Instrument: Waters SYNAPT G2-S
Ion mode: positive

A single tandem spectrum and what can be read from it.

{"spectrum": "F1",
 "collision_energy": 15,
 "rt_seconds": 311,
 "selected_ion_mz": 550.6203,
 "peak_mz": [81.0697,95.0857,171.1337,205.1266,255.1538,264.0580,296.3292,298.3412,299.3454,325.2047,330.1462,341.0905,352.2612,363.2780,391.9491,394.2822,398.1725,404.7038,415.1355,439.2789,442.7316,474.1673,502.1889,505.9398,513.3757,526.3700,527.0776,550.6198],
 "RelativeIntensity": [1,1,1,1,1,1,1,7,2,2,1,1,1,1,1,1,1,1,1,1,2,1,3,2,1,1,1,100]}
By mass alone: 95.0857 C7H11+. No confident formula. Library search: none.
